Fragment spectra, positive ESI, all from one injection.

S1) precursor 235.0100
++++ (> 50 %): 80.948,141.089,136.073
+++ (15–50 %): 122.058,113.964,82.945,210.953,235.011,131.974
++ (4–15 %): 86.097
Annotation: Unknown. It comes off at 1.1 min.

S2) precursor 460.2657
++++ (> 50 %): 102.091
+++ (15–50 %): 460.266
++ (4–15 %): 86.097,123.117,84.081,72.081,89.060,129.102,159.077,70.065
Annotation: Formula candidates: C21H38N3O8+ 0.22. Small ions: 123.117 C9H15+, 102.091 C5H12NO+, 86.097 C5H12N+, 84.081 C5H10N+, 72.081 C4H10N+. It comes off at 1.6 min.

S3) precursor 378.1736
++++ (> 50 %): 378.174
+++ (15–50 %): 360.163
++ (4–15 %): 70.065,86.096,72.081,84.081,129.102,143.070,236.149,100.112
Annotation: Formula candidates: C14H29NNaO9+ 0.67; C20H28NO4S+ 0.27. Top candidate: [M+Na]+ of C14H29NO9. Assuming C14H29NNaO9+: fragments: 360.163 C14H27NNaO8+, 86.096 C5H12N+, 70.065 C4H8N+. Precursor loses H2O to 360.163. It comes off at 1.6 min.

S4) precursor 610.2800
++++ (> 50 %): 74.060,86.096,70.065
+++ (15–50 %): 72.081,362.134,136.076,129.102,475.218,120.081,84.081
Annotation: Ion C24H41N7NaO10+, likely [M+Na]+ of C24H41N7O10; structure open. Another ion of the same compound would help confirm this. Estimated probability 0.81. It comes off at 1.9 min.

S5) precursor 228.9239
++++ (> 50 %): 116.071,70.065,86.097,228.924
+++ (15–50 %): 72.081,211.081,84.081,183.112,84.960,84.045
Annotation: Unassigned. It comes off at 0.9 min.

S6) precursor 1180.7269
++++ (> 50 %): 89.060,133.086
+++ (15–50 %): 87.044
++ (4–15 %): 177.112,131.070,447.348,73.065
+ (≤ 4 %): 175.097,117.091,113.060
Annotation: Peaks explained: 177.112 C8H17O4+, 89.060 C4H9O2+, 87.044 C4H7O2+. Tentatively OCCOCCOCCOCCOCCOCCOCCOCCOCCOCCOCCOCCOCCOCCOCCOCCOCCOCCOCCOCCOCCOCCOCCOCCOCCOCCO (C52H106O27, [M+NH4]+). Estimated probability 0.56. It comes off at 2.6 min.
Ranked candidates for C52H106O27 [M+NH4]+: 56% OCCOCCOCCOCCOCCOCCOCCOCCOCCOCCOCCOCCOCCOCCOCCOCCOCCOCCOCCOCCOCCOCCOCCOCCOCCOCCO | 44% something else

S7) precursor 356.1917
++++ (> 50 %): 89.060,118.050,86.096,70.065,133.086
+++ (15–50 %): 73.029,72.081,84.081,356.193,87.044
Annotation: Ion formula probably C14H30NO9+. A better scan would help confirm this. Estimated probability 0.74. It comes off at 1.6 min.

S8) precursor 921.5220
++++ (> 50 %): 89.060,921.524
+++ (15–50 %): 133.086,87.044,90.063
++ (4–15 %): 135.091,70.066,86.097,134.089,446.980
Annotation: Ion C40H82NaO21+, likely [M+Na]+ of C40H82O21; structure open. Another ion of the same compound would help confirm this. Estimated probability 0.71. It comes off at 2.4 min.

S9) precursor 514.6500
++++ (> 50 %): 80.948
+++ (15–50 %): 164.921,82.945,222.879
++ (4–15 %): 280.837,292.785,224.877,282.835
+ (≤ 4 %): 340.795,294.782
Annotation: Reads as inorganic or metal-containing ion. Estimated probability 0.80. It comes off at 0.3 min.

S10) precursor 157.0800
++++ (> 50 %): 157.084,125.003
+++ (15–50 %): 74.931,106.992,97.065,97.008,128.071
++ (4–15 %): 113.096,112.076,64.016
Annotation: No confident match or formula. It comes off at 0.8 min.

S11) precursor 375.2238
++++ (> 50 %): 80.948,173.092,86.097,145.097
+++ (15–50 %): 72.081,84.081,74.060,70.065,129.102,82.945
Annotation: Ion C16H31N4O6+, likely [M+H]+ of C16H30N4O6; structure open. A better scan would help confirm this. Estimated probability 0.92. It comes off at 1.3 min.

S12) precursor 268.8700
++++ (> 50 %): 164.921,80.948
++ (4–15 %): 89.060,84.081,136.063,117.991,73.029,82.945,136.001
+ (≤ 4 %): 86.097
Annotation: Reads as inorganic or metal-containing ion. Estimated probability 0.80. It comes off at 0.9 min.

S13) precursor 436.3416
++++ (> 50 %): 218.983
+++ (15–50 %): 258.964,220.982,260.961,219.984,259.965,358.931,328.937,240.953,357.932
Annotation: Composition C26H46NO4+; not identified further. A better scan would help confirm this. Some main peaks are unassigned, so the spectrum may be mixed. It comes off at 0.2 min.

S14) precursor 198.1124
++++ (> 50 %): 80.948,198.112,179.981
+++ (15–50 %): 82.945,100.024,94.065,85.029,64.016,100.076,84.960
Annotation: Small ions: 100.076 C5H10NO+, 94.065 C6H8N+, 85.029 C4H5O2+. It comes off at 1.1 min.

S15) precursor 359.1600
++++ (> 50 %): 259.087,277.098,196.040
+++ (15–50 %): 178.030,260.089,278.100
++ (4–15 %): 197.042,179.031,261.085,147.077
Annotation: Small ions: 147.077 C5H11N2O3+. It comes off at 0.5 min.

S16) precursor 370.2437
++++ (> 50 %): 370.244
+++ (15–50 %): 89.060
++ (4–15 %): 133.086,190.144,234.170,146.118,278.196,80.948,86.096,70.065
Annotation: Ion formula probably C16H36NO8+. Another ion of the same compound would help confirm this. Estimated probability 0.74. It comes off at 1.3 min.

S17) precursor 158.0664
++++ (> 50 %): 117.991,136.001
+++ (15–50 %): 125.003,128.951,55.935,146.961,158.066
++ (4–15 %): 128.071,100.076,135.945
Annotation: Not annotated. It comes off at 0.6 min.

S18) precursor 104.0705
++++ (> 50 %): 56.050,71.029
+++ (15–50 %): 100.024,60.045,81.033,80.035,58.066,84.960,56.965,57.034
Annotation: Peaks explained: 60.045 C2H6NO+, 56.050 C3H6N+. Ion C4H10NO2+, likely [M+H]+ of C4H9NO2; structure open. It comes off at 0.8 min.

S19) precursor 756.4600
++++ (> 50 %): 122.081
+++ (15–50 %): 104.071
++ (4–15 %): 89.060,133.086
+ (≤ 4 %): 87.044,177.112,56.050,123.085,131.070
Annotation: Formula candidates: C43H67NO8P+ 0.55. Top candidate: [M+H]+ of C43H66NO8P. Assuming C43H67NO8P+: assigned ions: 122.081 C4H12NO3+, 104.071 C4H10NO2+. It comes off at 2.2 min.

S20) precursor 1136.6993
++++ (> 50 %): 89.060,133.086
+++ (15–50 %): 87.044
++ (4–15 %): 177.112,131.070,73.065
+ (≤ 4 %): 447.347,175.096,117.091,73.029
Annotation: Fragments: 177.112 C8H17O4+, 131.070 C6H11O3+, 89.060 C4H9O2+, 87.044 C4H7O2+. Tentatively OCCOCCOCCOCCOCCOCCOCCOCCOCCOCCOCCOCCOCCOCCOCCOCCOCCOCCOCCOCCOCCOCCOCCOCCOCCO (C50H102O26, [M+NH4]+). Estimated probability 0.67. It comes off at 2.6 min.
Ranked candidates for C50H102O26 [M+NH4]+: 67% OCCOCCOCCOCCOCCOCCOCCOCCOCCOCCOCCOCCOCCOCCOCCOCCOCCOCCOCCOCCOCCOCCOCCOCCOCCO | 33% something else

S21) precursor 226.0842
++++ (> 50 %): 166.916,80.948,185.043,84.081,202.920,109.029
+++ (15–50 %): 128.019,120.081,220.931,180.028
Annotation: Small ions: 120.081 C8H10N+, 109.029 C6H5O2+, 84.081 C5H10N+. It comes off at 0.4 min.

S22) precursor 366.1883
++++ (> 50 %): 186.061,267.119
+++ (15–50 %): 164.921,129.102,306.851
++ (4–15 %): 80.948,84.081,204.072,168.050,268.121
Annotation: Small ions: 129.102 C6H13N2O+, 84.081 C5H10N+. It comes off at 0.6 min.

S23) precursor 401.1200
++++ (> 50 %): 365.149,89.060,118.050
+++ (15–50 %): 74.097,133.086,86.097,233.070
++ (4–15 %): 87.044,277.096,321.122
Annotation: Small ions: 118.050 C4H8NO3+, 89.060 C4H9O2+, 87.044 C4H7O2+, 86.097 C5H12N+, 74.097 C4H12N+. It comes off at 1.7 min.

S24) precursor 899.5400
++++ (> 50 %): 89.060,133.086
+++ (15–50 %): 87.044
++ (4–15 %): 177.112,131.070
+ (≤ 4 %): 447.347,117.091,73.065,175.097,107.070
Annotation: Main product ions: 177.112 C8H17O4+, 89.060 C4H9O2+, 87.044 C4H7O2+. Ion formula probably C40H83O21+. Estimated probability 0.76. It comes off at 2.4 min.

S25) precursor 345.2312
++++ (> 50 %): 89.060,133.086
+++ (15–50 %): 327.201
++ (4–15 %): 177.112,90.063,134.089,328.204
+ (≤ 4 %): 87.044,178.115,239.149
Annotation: [M+NH4]+ of C14H30O8, probably heptaethylene glycol, OCCOCCOCCOCCOCCOCCOCCO. What was isolated is the M+1 isotope of that ion. Estimated probability 0.89. It comes off at 1.7 min.

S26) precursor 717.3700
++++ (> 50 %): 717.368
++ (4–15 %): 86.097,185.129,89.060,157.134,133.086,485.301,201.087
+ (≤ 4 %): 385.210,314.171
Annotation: Formula candidates: C36H53N4O11+ 0.08. Small ions: 157.134 C8H17N2O+, 89.060 C4H9O2+, 86.097 C5H12N+. It comes off at 2.3 min.

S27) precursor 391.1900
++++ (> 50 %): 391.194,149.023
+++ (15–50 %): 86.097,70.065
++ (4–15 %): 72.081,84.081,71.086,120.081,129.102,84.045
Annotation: Formula candidates: C17H31N2O6S+ 0.23. Small ions: 86.097 C5H12N+, 84.081 C5H10N+, 72.081 C4H10N+, 71.086 C5H11+, 70.065 C4H8N+. It comes off at 1.8 min.

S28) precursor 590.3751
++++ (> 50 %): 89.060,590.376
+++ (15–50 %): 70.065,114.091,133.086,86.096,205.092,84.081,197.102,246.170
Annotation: Small ions: 114.091 C6H12NO+, 89.060 C4H9O2+, 86.096 C5H12N+, 84.081 C5H10N+, 70.065 C4H8N+. It comes off at 1.8 min.

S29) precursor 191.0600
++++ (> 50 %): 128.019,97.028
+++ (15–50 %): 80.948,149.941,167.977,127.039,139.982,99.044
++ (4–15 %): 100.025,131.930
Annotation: Small ions: 97.028 C5H5O2+. It comes off at 0.9 min.

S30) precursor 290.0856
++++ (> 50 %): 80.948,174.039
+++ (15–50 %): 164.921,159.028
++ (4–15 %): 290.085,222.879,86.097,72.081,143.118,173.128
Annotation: Fragment formulas: 174.039 C5H5N5NaO+, 159.028 C5H4N4NaO+, 72.081 C4H10N+. Ion C10H13N5NaO4+, likely [M+Na]+ of C10H13N5O4; structure open. Some main peaks are unassigned, so the spectrum may be mixed. It comes off at 0.4 min.

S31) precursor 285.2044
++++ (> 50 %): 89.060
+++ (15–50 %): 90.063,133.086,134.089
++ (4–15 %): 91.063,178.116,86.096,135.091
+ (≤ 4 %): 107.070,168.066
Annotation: Small ions: 89.060 C4H9O2+, 86.096 C5H12N+. It comes off at 1.8 min.

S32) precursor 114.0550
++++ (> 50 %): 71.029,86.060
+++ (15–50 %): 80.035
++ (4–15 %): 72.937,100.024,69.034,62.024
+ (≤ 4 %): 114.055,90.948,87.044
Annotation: Composition C5H8NO2+; not identified further. May be an in-source fragment. Some main peaks are unassigned, so the spectrum may be mixed. It comes off at 0.6 min.

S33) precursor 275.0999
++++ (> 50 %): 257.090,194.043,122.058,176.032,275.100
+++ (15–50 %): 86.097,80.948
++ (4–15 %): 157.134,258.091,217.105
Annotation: [M+Na]+ of C12H16N2O4; a weak lead is Ser-phe, NC(CO)C(=O)NC(Cc1ccccc1)C(=O)O or something close to it. Another ion of the same compound would help confirm this. Estimated probability 0.52. It comes off at 0.5 min.

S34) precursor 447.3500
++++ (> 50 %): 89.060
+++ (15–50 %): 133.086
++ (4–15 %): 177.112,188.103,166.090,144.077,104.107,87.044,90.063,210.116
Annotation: Small ions: 144.077 C5H10N3O2+, 104.107 C5H14NO+, 89.060 C4H9O2+, 87.044 C4H7O2+. It comes off at 2.4 min.

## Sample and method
Source given for the study: environmental samples
Mass spectrometer: Q Exactive
Preparation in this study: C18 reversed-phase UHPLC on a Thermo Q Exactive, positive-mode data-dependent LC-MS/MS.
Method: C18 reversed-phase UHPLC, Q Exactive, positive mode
Study: EMP 500 Metabolomics
Tags: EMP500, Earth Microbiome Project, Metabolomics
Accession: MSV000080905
